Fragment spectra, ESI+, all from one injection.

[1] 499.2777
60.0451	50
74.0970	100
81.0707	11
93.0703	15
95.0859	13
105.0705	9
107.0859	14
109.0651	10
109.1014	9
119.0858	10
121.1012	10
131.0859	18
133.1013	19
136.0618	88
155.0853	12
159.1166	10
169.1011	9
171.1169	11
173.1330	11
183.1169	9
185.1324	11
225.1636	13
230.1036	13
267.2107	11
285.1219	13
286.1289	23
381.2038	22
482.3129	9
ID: Small ions: 169.1011 C13H13+, 155.0853 C12H11+, 119.0858 C9H11+, 109.1014 C8H13+, 109.0651 C7H9O+, 107.0859 C8H11+, 95.0859 C7H11+, 93.0703 C7H9+. Formula: undetermined. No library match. RT 5.1 min.

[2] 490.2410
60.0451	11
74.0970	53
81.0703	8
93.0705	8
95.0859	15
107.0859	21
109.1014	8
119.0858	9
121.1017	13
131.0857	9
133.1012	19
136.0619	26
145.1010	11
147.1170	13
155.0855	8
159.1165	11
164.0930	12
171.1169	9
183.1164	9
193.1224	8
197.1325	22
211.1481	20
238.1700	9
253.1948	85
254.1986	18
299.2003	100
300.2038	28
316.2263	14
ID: Small ions: 164.0930 C7H10N5+, 155.0855 C12H11+, 119.0858 C9H11+, 109.1014 C8H13+, 107.0859 C8H11+, 95.0859 C7H11+, 81.0703 C6H9+. Formula: undetermined. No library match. RT 5.1 min.

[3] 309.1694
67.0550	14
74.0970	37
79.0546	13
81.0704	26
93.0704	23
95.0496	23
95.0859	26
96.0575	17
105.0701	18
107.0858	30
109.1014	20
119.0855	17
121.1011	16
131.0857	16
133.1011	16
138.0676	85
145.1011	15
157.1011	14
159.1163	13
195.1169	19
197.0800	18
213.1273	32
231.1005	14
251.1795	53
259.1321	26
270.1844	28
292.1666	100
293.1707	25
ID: Likely formula C17H24O5 ([M+H]+, ion C17H25O5+). RT 5.1 min.
Peak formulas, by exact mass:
  67.0550 = C5H7+
  79.0546 = C6H7+
  81.0704 = C6H9+
  93.0704 = C7H9+
  95.0496 = C6H7O+
  95.0859 = C7H11+
  105.0701 = C8H9+
  107.0858 = C8H11+
  109.1014 = C8H13+
  119.0855 = C9H11+
  138.0676 = C8H10O2+•
  195.1169 = C15H15+
  213.1273 = C15H17O+ loss of C2H8O4
  292.1666 = C17H24O4+•

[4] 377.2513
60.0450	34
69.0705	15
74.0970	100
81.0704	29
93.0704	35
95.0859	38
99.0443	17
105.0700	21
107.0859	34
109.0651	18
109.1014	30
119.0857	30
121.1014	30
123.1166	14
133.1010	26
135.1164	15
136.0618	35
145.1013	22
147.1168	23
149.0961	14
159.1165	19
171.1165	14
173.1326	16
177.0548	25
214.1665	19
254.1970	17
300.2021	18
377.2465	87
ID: Tentative composition C22H34NO4+. The selected precursor is its M+1 isotope peak. RT 5.2 min.

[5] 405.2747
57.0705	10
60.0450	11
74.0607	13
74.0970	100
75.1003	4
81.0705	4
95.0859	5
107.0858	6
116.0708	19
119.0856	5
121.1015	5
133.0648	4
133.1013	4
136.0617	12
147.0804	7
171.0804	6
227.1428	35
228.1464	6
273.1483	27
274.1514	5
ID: Tentative composition C23H37N2O4+. This ion alone may not settle the call. RT 5.2 min.
Peak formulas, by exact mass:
  57.0705 = C4H9+
  60.0450 = C2H6NO+
  74.0607 = C3H8NO+
  74.0970 = C4H12N+
  81.0705 = C6H9+
  95.0859 = C7H11+
  107.0858 = C8H11+
  116.0708 = C5H10NO2+
  119.0856 = C9H11+
  133.0648 = C9H9O+
  147.0804 = C10H11O+
  171.0804 = C12H11O+
  227.1428 = C16H19O+
  273.1483 = C17H21O3+

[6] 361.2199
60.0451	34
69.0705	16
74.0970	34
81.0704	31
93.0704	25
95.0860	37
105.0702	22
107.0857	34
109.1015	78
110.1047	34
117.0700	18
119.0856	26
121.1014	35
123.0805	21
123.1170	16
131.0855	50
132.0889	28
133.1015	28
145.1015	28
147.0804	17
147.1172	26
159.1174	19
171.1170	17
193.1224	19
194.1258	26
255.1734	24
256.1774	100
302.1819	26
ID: Tentative composition C21H30NO4+. The selected precursor is its M+1 isotope peak. RT 5.2 min.

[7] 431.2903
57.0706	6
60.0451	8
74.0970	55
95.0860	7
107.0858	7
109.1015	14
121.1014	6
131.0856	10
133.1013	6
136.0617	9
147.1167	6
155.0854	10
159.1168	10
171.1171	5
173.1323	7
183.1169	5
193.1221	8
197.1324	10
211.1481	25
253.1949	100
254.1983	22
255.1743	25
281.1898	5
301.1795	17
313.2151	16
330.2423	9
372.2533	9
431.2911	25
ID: Tentative composition C25H39N2O4+. RT 5.2 min.
Peak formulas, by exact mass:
  57.0706 = C4H9+
  60.0451 = C2H6NO+
  74.0970 = C4H12N+
  95.0860 = C7H11+
  107.0858 = C8H11+
  109.1015 = C8H13+
  155.0854 = C12H11+
  183.1169 = C14H15+
  193.1221 = C12H17O2+
  197.1324 = C15H17+
  211.1481 = C16H19+
  253.1949 = C19H25+
  255.1743 = C18H23O+
  281.1898 = C20H25O+
  301.1795 = C19H25O3+
  330.2423 = C21H32NO2+
  372.2533 = C23H34NO3+ loss of C2H5NO
  431.2911 = precursor

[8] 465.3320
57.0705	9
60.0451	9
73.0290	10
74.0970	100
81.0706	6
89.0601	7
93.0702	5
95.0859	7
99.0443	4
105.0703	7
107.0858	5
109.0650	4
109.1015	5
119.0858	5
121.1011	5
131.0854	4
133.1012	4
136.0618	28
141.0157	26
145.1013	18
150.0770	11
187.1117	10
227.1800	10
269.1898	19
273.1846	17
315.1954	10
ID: Tentative composition C26H45N2O5+. This ion alone may not settle the call. RT 5.2 min.
Peak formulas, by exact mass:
  57.0705 = C4H9+
  60.0451 = C2H6NO+
  73.0290 = C3H5O2+
  74.0970 = C4H12N+
  81.0706 = C6H9+
  93.0702 = C7H9+
  95.0859 = C7H11+
  99.0443 = C5H7O2+
  105.0703 = C8H9+
  107.0858 = C8H11+
  109.0650 = C7H9O+
  109.1015 = C8H13+
  119.0858 = C9H11+
  150.0770 = C5H12NO4+
  187.1117 = C13H15O+
  227.1800 = C17H23+
  273.1846 = C18H25O2+

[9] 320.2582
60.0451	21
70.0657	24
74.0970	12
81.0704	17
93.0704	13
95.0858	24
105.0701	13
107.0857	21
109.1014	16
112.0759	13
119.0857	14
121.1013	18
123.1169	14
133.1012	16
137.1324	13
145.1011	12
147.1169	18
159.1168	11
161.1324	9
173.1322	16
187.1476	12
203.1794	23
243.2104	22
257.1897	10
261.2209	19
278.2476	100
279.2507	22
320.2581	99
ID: Likely formula C20H33NO2 ([M+H]+, ion C20H34NO2+). RT 5.2 min.
Peak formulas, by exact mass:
  60.0451 = C2H6NO+
  70.0657 = C4H8N+
  74.0970 = C4H12N+
  81.0704 = C6H9+
  93.0704 = C7H9+
  95.0858 = C7H11+
  105.0701 = C8H9+
  107.0857 = C8H11+
  109.1014 = C8H13+
  112.0759 = C6H10NO+
  119.0857 = C9H11+
  137.1324 = C10H17+
  161.1324 = C12H17+
  187.1476 = C14H19+
  203.1794 = C15H23+
  243.2104 = C18H27+ loss of C2H7NO2
  257.1897 = C18H25O+ loss of C2H9NO
  261.2209 = C18H29O+ loss of C2H5NO
  278.2476 = C18H32NO+ loss of C2H2O
  320.2581 = precursor

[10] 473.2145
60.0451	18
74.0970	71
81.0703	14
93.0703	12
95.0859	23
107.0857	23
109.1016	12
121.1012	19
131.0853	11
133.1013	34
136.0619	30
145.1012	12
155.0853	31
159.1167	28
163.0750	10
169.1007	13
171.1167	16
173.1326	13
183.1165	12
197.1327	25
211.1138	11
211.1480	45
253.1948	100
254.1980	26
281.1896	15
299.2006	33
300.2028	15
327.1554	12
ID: Small ions: 155.0853 C12H11+, 109.1016 C8H13+, 107.0857 C8H11+, 95.0859 C7H11+, 93.0703 C7H9+, 81.0703 C6H9+, 74.0970 C4H12N+. Formula: undetermined. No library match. RT 5.2 min.

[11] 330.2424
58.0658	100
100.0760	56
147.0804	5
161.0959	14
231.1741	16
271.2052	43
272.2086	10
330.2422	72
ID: Small ions: 161.0959 C11H13O+, 147.0804 C10H11O+, 100.0760 C5H10NO+. Formula: undetermined. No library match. RT 5.2 min.

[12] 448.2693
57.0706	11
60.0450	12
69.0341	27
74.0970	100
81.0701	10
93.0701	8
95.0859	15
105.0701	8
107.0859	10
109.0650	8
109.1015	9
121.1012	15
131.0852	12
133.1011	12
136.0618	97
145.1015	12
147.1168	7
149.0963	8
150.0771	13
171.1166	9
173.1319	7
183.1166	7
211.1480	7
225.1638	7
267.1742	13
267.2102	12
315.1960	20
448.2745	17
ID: Tentative composition C25H38NO6+. This scan alone may not settle the call. RT 5.3 min.
Peak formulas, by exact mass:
  57.0706 = C4H9+
  69.0341 = C4H5O+
  81.0701 = C6H9+
  93.0701 = C7H9+
  95.0859 = C7H11+
  105.0701 = C8H9+
  107.0859 = C8H11+
  109.0650 = C7H9O+
  109.1015 = C8H13+
  149.0963 = C10H13O+
  150.0771 = C5H12NO4+
  183.1166 = C14H15+
  211.1480 = C16H19+
  225.1638 = C17H21+
  267.1742 = C19H23O+
  267.2102 = C20H27+
  315.1960 = C20H27O3+
  448.2745 = precursor

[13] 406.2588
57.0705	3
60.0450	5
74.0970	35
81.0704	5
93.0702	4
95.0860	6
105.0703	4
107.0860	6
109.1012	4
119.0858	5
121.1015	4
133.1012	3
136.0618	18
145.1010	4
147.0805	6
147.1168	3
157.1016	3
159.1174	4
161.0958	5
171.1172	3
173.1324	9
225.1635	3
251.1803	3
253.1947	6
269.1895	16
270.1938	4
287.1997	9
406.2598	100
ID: Tentative composition C23H36NO5+. RT 5.3 min.
Peak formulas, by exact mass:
  57.0705 = C4H9+
  60.0450 = C2H6NO+
  74.0970 = C4H12N+
  81.0704 = C6H9+
  93.0702 = C7H9+
  95.0860 = C7H11+
  105.0703 = C8H9+
  107.0860 = C8H11+
  109.1012 = C8H13+
  119.0858 = C9H11+
  147.0805 = C10H11O+
  161.0958 = C11H13O+
  225.1635 = C17H21+
  253.1947 = C19H25+
  269.1895 = C19H25O+
  406.2598 = precursor

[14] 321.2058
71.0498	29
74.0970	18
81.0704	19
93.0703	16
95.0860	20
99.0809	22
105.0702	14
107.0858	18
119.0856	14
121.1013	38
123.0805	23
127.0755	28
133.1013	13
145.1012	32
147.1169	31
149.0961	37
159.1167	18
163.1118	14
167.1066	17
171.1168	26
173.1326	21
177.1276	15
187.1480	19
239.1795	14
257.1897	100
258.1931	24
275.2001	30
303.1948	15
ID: Likely formula C19H28O4 ([M+H]+, ion C19H29O4+). RT 5.3 min.
Peak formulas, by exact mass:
  71.0498 = C4H7O+
  81.0704 = C6H9+
  93.0703 = C7H9+
  95.0860 = C7H11+
  99.0809 = C6H11O+
  105.0702 = C8H9+
  107.0858 = C8H11+
  119.0856 = C9H11+
  123.0805 = C8H11O+
  127.0755 = C7H11O2+
  149.0961 = C10H13O+
  163.1118 = C11H15O+
  167.1066 = C10H15O2+
  177.1276 = C12H17O+
  187.1480 = C14H19+
  239.1795 = C18H23+ loss of CH6O4
  257.1897 = C18H25O+ loss of CH2O2 + H2O
  275.2001 = C18H27O2+ loss of CH2O2

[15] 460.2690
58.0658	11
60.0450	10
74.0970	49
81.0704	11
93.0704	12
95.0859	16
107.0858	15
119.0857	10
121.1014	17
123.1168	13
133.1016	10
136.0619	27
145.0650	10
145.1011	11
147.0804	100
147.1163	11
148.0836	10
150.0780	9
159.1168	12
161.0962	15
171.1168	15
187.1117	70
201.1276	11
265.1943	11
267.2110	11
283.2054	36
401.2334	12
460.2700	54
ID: Tentative composition C26H38NO6+. RT 5.3 min.
Peak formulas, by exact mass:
  58.0658 = C3H8N+
  60.0450 = C2H6NO+
  74.0970 = C4H12N+
  81.0704 = C6H9+
  93.0704 = C7H9+
  95.0859 = C7H11+
  107.0858 = C8H11+
  119.0857 = C9H11+
  145.0650 = C10H9O+
  147.0804 = C10H11O+
  161.0962 = C11H13O+
  187.1117 = C13H15O+
  201.1276 = C14H17O+
  267.2110 = C20H27+
  283.2054 = C20H27O+
  401.2334 = C24H33O5+ loss of C2H5NO
  460.2700 = precursor

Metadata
Source given for the study: environmental samples
MS platform: Q Exactive HF
Preparation in this study: Soil extracts analysed by LC-MS/MS on a Q Exactive HF in positive mode.
Material: forest soil
Method: positive mode LC-MS/MS, Q Exactive HF
Setting: forest
Data set: Tuebingen Forest Soil Meta-Metabolome
Accession: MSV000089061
